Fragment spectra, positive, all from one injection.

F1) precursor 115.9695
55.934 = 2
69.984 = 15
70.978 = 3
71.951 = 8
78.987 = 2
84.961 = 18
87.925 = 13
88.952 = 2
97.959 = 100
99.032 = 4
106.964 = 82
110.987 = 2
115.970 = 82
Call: Likely inorganic or metal-containing ion. It comes off at 23.7 min.

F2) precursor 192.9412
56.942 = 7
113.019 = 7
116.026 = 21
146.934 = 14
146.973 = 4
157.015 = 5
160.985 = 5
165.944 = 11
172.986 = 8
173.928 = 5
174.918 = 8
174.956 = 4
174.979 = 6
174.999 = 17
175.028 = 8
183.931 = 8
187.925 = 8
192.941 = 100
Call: Likely inorganic or metal-containing ion. It comes off at 24.0 min.

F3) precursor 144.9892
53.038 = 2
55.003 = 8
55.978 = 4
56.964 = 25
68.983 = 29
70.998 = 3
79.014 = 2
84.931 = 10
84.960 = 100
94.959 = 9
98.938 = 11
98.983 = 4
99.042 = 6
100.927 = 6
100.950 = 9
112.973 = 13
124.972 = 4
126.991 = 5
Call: Likely inorganic or metal-containing ion. It comes off at 23.7 min.

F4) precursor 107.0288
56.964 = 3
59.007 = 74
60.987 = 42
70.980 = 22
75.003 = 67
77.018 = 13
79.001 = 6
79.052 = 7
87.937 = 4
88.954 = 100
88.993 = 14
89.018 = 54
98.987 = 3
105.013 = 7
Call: Losses from the precursor: H2O to 89.018, CH2O to 77.018, CH4O to 75.003, C2H6O to 60.987. No confident formula. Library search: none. It comes off at 24.2 min.

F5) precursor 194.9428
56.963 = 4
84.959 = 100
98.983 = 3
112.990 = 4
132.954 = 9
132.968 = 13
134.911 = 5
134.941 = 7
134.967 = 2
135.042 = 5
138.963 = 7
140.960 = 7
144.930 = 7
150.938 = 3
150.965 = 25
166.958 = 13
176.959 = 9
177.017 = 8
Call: Likely inorganic or metal-containing ion. It comes off at 23.7 min.

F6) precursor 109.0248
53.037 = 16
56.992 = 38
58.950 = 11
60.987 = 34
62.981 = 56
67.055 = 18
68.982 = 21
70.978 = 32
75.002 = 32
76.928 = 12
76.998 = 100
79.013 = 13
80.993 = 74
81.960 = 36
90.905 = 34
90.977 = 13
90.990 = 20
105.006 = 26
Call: Losses from the precursor: C2H4 to 80.993, CH2O to 79.013, CH4O to 76.998, C2H6O to 62.981. No confident formula. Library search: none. It comes off at 24.0 min.

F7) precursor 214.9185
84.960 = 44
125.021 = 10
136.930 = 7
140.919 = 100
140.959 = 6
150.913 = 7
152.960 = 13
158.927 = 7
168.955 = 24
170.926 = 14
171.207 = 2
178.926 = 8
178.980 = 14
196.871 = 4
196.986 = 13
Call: Likely inorganic or metal-containing ion. It comes off at 24.2 min.

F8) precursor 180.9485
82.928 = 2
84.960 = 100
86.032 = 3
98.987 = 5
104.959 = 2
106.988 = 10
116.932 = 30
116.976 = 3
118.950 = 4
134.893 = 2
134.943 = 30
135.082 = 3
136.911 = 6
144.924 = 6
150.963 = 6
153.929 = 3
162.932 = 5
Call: Likely inorganic or metal-containing ion. It comes off at 24.1 min.

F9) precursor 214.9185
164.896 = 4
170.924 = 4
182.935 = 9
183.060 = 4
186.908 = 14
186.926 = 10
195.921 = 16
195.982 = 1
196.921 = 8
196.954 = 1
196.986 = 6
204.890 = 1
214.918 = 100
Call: Likely inorganic or metal-containing ion. It comes off at 23.7 min.

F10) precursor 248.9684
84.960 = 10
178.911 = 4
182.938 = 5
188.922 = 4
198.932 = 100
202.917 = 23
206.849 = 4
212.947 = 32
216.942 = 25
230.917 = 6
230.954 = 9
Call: Likely inorganic or metal-containing ion. It comes off at 23.6 min.

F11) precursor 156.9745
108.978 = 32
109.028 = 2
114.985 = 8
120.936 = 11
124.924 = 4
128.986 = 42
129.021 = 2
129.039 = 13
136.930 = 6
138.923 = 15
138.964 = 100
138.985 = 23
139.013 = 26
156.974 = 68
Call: Likely inorganic or metal-containing ion. It comes off at 24.2 min.

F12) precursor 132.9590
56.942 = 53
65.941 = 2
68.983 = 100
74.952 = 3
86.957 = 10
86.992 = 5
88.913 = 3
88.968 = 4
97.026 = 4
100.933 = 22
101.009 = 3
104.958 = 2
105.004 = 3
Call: Likely inorganic or metal-containing ion. It comes off at 23.6 min.

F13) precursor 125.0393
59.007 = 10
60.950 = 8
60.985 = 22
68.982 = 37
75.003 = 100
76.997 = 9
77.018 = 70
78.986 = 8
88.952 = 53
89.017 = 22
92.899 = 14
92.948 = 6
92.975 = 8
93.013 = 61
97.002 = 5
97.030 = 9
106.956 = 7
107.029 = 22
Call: Probably not a sample metabolite as such: aluminium adduct ion, AlC2H10O4+. It comes off at 23.9 min.

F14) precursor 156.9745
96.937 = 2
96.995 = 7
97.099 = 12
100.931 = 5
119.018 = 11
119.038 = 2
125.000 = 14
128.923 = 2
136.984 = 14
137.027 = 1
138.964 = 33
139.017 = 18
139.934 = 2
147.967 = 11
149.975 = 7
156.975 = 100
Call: Likely inorganic or metal-containing ion. This scan alone may not settle the call. It comes off at 23.7 min.

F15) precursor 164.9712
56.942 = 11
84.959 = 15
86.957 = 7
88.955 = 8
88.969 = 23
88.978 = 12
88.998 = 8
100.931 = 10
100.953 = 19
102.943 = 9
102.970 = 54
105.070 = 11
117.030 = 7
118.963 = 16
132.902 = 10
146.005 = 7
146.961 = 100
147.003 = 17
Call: Likely inorganic or metal-containing ion. This scan alone may not settle the call. It comes off at 24.3 min.

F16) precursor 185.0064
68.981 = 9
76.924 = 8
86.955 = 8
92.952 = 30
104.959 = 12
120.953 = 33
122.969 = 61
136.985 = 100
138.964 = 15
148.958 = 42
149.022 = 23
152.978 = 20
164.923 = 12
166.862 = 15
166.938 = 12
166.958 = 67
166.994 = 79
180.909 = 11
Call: Likely inorganic or metal-containing ion. It comes off at 23.8 min.

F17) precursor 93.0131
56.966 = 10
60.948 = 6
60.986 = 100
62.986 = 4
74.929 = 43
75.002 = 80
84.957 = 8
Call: Losses from the precursor: H2O to 75.002, CH4O to 60.986. No confident formula. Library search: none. It comes off at 23.8 min.

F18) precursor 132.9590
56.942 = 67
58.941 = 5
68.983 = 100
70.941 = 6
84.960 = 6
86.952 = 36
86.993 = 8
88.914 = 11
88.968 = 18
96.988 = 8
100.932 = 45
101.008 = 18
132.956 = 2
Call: Likely inorganic or metal-containing ion. It comes off at 24.1 min.

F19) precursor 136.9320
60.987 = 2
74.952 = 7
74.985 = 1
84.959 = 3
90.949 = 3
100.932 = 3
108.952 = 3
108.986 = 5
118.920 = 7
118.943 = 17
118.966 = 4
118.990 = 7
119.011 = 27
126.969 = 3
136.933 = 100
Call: Likely inorganic or metal-containing ion. It comes off at 23.7 min.

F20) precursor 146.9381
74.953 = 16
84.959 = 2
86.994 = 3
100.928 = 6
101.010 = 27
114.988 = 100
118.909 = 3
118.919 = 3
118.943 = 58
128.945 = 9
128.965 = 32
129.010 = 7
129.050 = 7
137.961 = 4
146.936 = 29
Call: Likely inorganic or metal-containing ion. It comes off at 24.3 min.

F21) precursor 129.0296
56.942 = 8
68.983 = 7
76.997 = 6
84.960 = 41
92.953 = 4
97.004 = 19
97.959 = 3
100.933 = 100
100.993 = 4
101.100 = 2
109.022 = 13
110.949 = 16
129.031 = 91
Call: Likely inorganic or metal-containing ion. It comes off at 23.9 min.

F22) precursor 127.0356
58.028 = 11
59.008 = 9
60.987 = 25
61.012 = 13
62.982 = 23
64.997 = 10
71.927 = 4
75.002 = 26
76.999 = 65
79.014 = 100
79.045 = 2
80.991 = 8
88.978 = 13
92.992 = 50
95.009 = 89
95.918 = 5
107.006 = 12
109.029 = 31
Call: Probably not a sample metabolite as such: magnesium adduct ion, MgC3H7N2O2+. It comes off at 24.3 min.

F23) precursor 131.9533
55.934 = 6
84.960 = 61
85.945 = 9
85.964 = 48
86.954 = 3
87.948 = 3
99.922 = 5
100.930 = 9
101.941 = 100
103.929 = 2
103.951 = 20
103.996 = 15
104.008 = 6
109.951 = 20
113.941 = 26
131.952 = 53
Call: Likely inorganic or metal-containing ion. It comes off at 23.9 min.

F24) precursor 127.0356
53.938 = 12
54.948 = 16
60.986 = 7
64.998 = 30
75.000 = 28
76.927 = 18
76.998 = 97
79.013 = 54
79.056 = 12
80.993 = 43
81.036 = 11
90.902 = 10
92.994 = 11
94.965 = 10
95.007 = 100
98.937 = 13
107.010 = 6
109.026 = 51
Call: Probably not a sample metabolite as such: magnesium adduct ion, MgC3H7N2O2+. It comes off at 23.8 min.

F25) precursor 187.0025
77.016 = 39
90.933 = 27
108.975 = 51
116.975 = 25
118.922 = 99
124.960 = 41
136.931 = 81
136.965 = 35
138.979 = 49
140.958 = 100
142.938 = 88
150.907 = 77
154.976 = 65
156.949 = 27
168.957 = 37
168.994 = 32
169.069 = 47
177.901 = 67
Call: Likely inorganic or metal-containing ion. It comes off at 23.8 min.

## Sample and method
Source: Mus musculus
Instrument: 6545 Q-TOF LC/MS
Latitude and longitude as deposited: 40.00 N, 83.02 W
Material: bronchoalveolar lavage fluid
Treatment: ARDS, LPS
Extract: chloroform-methanol-water (1:3:1)
Health: ARDS
Dataset: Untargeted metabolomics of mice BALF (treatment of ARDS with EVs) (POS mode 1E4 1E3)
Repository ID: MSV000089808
